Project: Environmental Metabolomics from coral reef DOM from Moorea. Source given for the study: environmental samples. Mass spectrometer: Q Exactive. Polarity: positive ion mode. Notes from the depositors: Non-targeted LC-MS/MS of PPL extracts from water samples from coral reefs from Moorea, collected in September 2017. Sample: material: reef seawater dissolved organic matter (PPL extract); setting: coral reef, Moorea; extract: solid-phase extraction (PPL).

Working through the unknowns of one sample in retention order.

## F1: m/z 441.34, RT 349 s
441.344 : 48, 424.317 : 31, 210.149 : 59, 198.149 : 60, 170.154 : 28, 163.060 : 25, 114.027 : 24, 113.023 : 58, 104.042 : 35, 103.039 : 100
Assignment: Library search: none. Formula: undetermined. By mass alone: 170.154 C10H20NO+, 163.060 C6H11O5+, 113.023 C5H5O3+, 103.039 C4H7O3+.

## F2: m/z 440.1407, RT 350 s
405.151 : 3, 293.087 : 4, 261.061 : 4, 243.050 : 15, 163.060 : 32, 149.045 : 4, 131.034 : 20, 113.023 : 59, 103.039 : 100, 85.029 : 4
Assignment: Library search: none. Formula: undetermined. By mass alone: 163.060 C6H11O5+, 131.034 C5H7O4+, 113.023 C5H5O3+, 103.039 C4H7O3+.

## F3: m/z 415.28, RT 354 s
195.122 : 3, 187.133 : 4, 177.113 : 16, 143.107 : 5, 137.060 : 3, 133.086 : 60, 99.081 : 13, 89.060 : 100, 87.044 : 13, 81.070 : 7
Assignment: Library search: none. Formula: undetermined. By mass alone: 143.107 C8H15O2+, 133.086 C6H13O3+, 99.081 C6H11O+, 89.060 C4H9O2+, 87.044 C4H7O2+, 81.070 C6H9+.

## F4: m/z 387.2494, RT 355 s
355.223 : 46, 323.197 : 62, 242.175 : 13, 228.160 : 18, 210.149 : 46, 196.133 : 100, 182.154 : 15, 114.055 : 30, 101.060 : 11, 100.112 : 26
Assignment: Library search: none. Formula: undetermined. By mass alone: 114.055 C5H8NO2+, 101.060 C5H9O2+, 100.112 C6H14N+.

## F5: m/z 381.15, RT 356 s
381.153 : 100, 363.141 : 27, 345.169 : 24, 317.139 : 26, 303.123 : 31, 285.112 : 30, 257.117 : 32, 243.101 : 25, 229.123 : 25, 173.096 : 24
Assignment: Reads as calcium adduct ion (CaC14H31NO6S+). Estimated probability 0.60.

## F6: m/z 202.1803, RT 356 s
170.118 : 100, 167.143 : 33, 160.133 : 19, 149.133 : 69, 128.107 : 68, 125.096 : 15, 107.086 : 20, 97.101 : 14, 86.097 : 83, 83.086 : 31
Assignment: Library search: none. Formula: undetermined. By mass alone: 160.133 C8H18NO2+, 128.107 C7H14NO+, 97.101 C7H13+, 86.097 C5H12N+, 83.086 C6H11+.

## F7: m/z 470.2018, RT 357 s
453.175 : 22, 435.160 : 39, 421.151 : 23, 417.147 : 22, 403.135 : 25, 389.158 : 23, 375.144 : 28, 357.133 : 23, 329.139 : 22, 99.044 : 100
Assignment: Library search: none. Formula: undetermined. By mass alone: 99.044 C5H7O2+.

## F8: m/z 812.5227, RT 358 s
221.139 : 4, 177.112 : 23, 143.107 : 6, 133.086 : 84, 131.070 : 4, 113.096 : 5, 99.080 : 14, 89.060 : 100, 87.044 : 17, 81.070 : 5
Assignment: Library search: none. Formula: undetermined. By mass alone: 143.107 C8H15O2+, 133.086 C6H13O3+, 99.080 C6H11O+, 89.060 C4H9O2+, 87.044 C4H7O2+.

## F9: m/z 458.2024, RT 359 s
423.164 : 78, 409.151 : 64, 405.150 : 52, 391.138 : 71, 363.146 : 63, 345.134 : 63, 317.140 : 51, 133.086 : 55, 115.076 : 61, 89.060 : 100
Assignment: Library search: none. Formula: undetermined. By mass alone: 133.086 C6H13O3+, 115.076 C6H11O2+, 89.060 C4H9O2+.

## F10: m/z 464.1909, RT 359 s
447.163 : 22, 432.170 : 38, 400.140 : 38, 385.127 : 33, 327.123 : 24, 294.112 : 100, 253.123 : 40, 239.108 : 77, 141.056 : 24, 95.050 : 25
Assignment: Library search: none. Formula: undetermined. By mass alone: 95.050 C6H7O+.

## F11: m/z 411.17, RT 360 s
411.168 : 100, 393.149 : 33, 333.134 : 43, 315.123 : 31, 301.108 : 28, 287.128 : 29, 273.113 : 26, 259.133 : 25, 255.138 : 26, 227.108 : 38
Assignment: Reads as calcium adduct ion (CaC16H34NO6Cl+). Estimated probability 0.74.

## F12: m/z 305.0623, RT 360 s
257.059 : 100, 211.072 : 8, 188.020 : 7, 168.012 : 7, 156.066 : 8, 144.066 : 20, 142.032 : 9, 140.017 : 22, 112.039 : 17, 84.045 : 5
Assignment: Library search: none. Formula: undetermined. By mass alone: 144.066 C6H10NO3+, 112.039 C5H6NO2+, 84.045 C4H6NO+.

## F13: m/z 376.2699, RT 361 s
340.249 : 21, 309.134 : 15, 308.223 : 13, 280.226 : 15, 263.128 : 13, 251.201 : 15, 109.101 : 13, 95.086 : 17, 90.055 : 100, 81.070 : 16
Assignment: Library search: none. Formula: undetermined. By mass alone: 109.101 C8H13+, 95.086 C7H11+, 90.055 C3H8NO2+, 81.070 C6H9+.

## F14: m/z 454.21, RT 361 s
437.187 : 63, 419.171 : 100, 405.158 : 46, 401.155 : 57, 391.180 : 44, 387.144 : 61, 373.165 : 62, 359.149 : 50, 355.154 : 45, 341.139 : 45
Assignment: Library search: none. Formula: undetermined.

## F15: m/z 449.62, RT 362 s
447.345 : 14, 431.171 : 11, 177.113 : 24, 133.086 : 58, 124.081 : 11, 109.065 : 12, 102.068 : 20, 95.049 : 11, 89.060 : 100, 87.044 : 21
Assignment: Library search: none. Formula: undetermined. By mass alone: 133.086 C6H13O3+, 109.065 C7H9O+, 95.049 C6H7O+, 89.060 C4H9O2+, 87.044 C4H7O2+.

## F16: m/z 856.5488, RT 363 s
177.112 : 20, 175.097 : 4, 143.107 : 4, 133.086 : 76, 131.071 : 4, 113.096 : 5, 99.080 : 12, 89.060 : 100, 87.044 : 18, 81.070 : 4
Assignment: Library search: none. Formula: undetermined. By mass alone: 133.086 C6H13O3+, 113.096 C7H13O+, 99.080 C6H11O+, 89.060 C4H9O2+, 87.044 C4H7O2+.

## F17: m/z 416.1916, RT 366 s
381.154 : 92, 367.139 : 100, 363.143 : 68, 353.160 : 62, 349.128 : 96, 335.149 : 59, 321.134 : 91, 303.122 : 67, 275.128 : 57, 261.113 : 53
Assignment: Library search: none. Formula: undetermined.

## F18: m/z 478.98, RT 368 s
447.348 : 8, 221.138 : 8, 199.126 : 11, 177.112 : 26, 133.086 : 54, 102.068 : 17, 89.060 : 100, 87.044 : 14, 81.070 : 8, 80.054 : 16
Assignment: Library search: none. Formula: undetermined. By mass alone: 133.086 C6H13O3+, 89.060 C4H9O2+, 87.044 C4H7O2+, 81.070 C6H9+.

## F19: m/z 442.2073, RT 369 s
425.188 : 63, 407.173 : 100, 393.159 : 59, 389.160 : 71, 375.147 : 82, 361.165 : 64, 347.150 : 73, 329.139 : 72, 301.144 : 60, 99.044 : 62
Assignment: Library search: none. Formula: undetermined. By mass alone: 99.044 C5H7O2+.

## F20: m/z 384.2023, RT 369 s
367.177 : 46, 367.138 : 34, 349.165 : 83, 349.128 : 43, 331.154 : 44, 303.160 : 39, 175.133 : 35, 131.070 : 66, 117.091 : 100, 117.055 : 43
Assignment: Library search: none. Formula: undetermined. By mass alone: 131.070 C6H11O3+, 117.091 C6H13O2+, 117.055 C5H9O3+.

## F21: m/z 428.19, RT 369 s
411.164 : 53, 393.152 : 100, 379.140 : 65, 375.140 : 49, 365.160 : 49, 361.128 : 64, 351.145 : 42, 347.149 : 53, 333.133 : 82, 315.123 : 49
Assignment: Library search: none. Formula: undetermined.

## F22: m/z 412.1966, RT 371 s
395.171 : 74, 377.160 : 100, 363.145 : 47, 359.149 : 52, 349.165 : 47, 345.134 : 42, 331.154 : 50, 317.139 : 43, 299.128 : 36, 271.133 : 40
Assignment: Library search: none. Formula: undetermined.

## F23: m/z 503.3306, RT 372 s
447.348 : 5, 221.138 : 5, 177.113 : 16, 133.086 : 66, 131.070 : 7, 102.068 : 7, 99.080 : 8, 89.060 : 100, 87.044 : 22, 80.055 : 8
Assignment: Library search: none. Formula: undetermined. By mass alone: 133.086 C6H13O3+, 131.070 C6H11O3+, 99.080 C6H11O+, 89.060 C4H9O2+, 87.044 C4H7O2+.

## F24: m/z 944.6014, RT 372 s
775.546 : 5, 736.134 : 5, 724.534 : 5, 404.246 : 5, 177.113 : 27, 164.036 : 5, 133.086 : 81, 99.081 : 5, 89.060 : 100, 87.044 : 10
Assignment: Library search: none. Formula: undetermined. By mass alone: 133.086 C6H13O3+, 89.060 C4H9O2+, 87.044 C4H7O2+.

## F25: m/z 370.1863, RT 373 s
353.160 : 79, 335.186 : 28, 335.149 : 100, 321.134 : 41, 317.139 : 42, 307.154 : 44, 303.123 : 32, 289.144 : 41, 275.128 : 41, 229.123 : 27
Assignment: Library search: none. Formula: undetermined.

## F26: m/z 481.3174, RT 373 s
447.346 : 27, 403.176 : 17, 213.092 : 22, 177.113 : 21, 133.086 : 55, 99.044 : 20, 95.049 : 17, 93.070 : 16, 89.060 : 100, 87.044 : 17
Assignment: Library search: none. Formula: undetermined. By mass alone: 133.086 C6H13O3+, 99.044 C5H7O2+, 95.049 C6H7O+, 93.070 C7H9+, 89.060 C4H9O2+, 87.044 C4H7O2+.

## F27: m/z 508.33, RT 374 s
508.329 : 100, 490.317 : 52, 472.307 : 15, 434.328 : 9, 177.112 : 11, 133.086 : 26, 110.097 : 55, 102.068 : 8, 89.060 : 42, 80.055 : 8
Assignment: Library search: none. Formula: undetermined. By mass alone: 133.086 C6H13O3+, 110.097 C7H12N+, 89.060 C4H9O2+.

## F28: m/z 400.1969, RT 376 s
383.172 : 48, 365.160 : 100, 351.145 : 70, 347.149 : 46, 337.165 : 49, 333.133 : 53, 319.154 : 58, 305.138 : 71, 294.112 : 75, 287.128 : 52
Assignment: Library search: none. Formula: undetermined.

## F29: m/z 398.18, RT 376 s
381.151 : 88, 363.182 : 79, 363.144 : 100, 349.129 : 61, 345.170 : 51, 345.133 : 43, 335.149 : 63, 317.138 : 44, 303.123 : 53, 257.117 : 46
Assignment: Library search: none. Formula: undetermined.

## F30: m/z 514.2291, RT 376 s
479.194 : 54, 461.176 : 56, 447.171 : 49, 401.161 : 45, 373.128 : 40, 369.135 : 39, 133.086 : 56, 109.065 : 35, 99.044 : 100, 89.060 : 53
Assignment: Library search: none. Formula: undetermined. By mass alone: 133.086 C6H13O3+, 109.065 C7H9O+, 99.044 C5H7O2+, 89.060 C4H9O2+.

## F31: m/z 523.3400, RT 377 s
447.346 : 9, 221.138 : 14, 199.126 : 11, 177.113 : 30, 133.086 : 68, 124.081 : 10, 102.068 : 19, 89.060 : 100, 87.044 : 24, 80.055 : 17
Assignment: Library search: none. Formula: undetermined. By mass alone: 133.086 C6H13O3+, 89.060 C4H9O2+, 87.044 C4H7O2+.

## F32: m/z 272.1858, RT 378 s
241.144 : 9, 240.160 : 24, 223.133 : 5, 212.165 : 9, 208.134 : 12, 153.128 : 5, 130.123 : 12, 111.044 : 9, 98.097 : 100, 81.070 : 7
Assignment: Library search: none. Formula: undetermined. By mass alone: 153.128 C10H17O+, 130.123 C7H16NO+, 111.044 C6H7O2+, 98.097 C6H12N+, 81.070 C6H9+.

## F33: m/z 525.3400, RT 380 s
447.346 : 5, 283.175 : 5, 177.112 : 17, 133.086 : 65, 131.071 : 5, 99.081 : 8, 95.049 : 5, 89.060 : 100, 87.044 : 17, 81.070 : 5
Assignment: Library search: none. Formula: undetermined. By mass alone: 133.086 C6H13O3+, 99.081 C6H11O+, 89.060 C4H9O2+, 87.044 C4H7O2+.

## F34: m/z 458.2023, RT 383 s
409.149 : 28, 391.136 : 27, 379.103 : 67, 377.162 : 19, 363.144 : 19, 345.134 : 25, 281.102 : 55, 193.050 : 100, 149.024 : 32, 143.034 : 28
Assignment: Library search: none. Formula: undetermined. By mass alone: 143.034 C6H7O4+.
